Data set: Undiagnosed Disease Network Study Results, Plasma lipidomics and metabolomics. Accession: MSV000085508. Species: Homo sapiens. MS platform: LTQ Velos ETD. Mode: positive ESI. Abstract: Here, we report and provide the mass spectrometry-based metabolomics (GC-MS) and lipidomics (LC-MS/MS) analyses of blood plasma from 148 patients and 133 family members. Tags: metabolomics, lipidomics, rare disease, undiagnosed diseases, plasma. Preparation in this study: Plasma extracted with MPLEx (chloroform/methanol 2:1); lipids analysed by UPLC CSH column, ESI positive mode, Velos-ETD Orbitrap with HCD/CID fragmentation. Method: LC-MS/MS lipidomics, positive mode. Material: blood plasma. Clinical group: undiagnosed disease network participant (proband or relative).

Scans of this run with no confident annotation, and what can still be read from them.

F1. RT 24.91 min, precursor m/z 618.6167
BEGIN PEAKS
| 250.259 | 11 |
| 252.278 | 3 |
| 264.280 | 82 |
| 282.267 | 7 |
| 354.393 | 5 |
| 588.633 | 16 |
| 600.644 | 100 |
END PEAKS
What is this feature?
Ion formula probably C41H80NO2+. This scan alone may not settle the call. Some main peaks are unassigned, so the spectrum may be mixed.

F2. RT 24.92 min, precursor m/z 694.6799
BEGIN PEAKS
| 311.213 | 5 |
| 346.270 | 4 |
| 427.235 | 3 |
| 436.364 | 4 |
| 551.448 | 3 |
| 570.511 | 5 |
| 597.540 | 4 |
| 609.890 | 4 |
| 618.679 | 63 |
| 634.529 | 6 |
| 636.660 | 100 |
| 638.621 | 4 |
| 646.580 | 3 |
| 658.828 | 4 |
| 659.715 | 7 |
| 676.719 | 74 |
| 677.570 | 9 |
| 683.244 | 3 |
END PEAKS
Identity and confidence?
Likely inorganic or metal-containing ion.

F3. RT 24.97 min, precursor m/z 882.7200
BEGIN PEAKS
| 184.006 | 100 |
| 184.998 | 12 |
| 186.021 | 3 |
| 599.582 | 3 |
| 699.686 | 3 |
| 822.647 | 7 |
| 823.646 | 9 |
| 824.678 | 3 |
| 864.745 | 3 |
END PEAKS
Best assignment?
Ion formula probably C52H99NO7P+. What was isolated is the M+2 isotope of that ion.

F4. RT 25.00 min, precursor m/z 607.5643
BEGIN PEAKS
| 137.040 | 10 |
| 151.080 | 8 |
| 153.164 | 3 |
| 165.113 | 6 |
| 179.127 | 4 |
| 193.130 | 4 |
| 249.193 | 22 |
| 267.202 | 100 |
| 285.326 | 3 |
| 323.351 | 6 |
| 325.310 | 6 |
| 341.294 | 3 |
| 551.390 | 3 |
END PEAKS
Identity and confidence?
Composition C39H75O4+; not identified further. This scan alone may not settle the call.

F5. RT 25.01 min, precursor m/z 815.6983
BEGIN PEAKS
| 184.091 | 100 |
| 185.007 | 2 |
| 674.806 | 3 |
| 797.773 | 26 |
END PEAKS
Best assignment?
Ion formula probably C47H96N2O6P+. Some main peaks are unassigned, so the spectrum may be mixed.

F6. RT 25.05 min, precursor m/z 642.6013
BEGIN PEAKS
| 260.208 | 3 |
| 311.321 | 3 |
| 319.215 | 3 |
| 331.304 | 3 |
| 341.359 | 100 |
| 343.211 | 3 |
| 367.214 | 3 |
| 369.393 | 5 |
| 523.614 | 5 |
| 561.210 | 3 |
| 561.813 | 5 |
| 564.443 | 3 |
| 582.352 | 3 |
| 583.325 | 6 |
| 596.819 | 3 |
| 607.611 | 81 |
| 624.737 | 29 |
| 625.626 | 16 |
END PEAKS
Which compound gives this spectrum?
Ion formula probably C39H80NO5+. Some main peaks are unassigned, so the spectrum may be mixed.

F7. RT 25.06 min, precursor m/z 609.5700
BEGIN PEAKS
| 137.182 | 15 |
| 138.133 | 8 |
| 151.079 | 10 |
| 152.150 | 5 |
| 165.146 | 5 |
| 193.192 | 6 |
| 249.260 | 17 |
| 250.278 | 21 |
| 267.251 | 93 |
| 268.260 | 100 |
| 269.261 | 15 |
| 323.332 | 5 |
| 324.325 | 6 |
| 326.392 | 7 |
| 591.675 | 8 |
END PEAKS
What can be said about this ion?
Ion formula probably C39H75O4+. What was isolated is the M+2 isotope of that ion.

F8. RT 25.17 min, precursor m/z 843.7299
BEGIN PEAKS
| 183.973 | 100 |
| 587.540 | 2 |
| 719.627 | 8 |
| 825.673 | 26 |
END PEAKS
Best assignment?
Composition C49H100N2O6P+; not identified further. This scan alone may not settle the call.

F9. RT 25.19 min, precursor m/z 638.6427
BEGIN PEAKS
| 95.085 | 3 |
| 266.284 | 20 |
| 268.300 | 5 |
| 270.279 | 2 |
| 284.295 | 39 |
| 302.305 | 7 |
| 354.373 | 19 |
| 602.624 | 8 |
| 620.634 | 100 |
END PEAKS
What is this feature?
Probably Cer 41:0;O2, C41H83NO3, as [M+H]+.
Annotated peaks: m/z 266.284 C18H36N+; m/z 268.300 C18H38N+; m/z 284.295 C18H38NO+; m/z 302.305 C18H40NO2+; m/z 354.373 C23H48NO+; m/z 602.624 C41H80NO+ (2 H2O lost); m/z 620.634 C41H82NO2+ (H2O lost)

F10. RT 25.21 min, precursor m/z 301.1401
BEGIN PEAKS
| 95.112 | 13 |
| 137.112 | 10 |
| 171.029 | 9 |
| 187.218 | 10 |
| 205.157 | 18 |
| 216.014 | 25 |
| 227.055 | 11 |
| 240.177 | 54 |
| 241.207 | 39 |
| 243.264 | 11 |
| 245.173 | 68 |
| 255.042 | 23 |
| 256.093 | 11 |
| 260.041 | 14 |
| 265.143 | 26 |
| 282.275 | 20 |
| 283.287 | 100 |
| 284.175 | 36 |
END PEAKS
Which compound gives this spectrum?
Composition C16H22NaO4+; not identified further. Another ion of the same compound would help confirm this. Some main peaks are unassigned, so the spectrum may be mixed.

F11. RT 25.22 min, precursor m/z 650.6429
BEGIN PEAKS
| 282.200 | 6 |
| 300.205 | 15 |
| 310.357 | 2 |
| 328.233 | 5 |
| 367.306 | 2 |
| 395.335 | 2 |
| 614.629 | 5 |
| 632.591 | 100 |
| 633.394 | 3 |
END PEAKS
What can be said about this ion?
Composition C42H84NO3+; not identified further. This scan alone may not settle the call. Some main peaks are unassigned, so the spectrum may be mixed.

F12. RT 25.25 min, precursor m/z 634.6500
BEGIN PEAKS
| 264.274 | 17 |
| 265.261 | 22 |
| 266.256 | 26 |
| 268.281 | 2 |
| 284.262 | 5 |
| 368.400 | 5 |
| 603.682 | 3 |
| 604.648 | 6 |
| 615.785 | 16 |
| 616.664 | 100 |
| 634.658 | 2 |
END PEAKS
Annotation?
Ion formula probably C42H84NO2+. This scan alone may not settle the call. Some main peaks are unassigned, so the spectrum may be mixed.

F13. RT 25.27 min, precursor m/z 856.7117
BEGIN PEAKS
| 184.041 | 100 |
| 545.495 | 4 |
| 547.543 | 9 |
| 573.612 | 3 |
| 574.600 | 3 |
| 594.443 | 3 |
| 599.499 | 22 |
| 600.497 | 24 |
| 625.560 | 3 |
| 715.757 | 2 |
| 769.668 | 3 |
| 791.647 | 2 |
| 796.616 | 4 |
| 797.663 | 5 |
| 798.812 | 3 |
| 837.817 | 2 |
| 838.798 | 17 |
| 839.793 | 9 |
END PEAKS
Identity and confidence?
Ion formula probably C50H99NO7P+. This scan alone may not settle the call.

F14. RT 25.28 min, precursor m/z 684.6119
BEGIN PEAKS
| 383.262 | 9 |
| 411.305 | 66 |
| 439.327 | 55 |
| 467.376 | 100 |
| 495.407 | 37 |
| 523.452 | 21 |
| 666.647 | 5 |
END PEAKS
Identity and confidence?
Ion formula probably C41H82NO6+. Some main peaks are unassigned, so the spectrum may be mixed.

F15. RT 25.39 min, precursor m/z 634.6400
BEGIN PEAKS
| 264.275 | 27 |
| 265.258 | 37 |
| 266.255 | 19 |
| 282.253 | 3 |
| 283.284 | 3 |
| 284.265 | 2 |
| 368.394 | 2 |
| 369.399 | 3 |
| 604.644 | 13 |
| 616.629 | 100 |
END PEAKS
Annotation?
Ion formula probably C42H82NO2+. What was isolated is the M+2 isotope of that ion.

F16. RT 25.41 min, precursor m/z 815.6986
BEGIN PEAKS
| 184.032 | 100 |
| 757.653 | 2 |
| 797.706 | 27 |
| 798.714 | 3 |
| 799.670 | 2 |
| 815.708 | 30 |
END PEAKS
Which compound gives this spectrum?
Probably SM 42:1;O2, C47H95N2O6P, as [M+H]+.

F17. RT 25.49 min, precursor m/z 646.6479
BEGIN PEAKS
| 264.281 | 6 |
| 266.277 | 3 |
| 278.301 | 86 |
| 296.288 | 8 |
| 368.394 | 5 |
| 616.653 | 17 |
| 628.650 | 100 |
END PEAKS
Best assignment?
Composition C43H84NO2+; not identified further. This scan alone may not settle the call. Some main peaks are unassigned, so the spectrum may be mixed.

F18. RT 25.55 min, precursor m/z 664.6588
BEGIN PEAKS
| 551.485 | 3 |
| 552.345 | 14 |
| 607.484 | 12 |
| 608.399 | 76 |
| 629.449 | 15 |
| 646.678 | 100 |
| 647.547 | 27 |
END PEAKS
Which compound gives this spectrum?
Composition C43H86NO3+; not identified further. This scan alone may not settle the call. Some main peaks are unassigned, so the spectrum may be mixed.

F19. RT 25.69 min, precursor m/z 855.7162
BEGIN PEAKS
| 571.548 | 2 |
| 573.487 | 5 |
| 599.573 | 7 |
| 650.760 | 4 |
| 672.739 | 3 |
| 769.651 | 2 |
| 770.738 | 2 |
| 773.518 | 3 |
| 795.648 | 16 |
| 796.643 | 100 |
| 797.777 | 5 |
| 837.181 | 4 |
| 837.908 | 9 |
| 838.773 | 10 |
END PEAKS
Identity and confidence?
Ion formula probably C53H95N2O6+. Another ion of the same compound would help confirm this.
Annotated peaks: m/z 573.487 C37H65O4+; m/z 795.648 C51H87O6+ (C2H8N2 lost); m/z 796.643 C50H86NO6+ (C3H9N lost)

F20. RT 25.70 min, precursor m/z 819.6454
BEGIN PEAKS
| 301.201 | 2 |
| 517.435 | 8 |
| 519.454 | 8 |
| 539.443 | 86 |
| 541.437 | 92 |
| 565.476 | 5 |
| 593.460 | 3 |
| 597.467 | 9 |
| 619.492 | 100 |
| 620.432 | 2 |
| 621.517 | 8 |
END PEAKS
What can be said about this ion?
C51H88NaO6+; most likely C51H88O6 as [M+Na]+. No structure assigned. Likely class: Glycerolipids. This scan alone may not settle the call.
Annotated peaks: m/z 517.435 C35H58NaO+; m/z 541.437 C37H58NaO+

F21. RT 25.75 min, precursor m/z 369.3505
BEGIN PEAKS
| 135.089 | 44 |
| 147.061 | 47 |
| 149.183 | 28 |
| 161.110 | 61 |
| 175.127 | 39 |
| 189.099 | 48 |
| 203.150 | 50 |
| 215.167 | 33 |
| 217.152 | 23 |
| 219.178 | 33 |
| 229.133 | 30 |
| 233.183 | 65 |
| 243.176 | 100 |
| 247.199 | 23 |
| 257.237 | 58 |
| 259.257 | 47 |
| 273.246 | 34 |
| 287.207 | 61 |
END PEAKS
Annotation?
Composition C27H45+; not identified further. This scan alone may not settle the call. Some main peaks are unassigned, so the spectrum may be mixed.

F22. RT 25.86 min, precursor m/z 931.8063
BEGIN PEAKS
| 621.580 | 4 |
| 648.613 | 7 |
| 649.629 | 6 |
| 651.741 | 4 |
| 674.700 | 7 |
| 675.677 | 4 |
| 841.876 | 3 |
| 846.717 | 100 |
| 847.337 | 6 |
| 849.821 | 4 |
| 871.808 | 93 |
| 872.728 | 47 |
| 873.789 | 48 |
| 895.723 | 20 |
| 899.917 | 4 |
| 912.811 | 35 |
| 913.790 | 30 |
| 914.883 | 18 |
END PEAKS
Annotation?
Ion formula probably C57H107N2O7+. Another ion of the same compound would help confirm this.

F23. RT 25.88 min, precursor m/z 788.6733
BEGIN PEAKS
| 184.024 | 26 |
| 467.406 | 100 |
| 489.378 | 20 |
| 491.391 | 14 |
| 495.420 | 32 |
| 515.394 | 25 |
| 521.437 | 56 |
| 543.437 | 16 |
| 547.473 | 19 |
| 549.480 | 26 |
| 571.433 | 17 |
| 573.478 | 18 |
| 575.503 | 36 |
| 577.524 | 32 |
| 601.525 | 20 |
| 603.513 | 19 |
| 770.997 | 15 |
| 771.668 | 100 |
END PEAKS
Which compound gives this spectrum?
Ion formula probably C49H90NO6+.

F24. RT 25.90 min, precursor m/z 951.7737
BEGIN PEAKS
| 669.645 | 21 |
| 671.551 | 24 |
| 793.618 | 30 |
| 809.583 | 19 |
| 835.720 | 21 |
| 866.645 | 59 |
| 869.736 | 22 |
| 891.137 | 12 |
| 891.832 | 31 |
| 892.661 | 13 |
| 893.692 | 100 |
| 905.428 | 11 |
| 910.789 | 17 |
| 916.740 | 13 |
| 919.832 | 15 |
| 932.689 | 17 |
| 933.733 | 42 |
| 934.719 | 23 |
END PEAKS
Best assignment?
Ion formula probably C59H103N2O7+. Another ion of the same compound would help confirm this.

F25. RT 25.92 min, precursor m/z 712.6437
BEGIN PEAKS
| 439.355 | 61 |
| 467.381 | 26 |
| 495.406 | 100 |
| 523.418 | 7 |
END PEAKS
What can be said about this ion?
Ion formula probably C43H86NO6+. This scan alone may not settle the call. Some main peaks are unassigned, so the spectrum may be mixed.
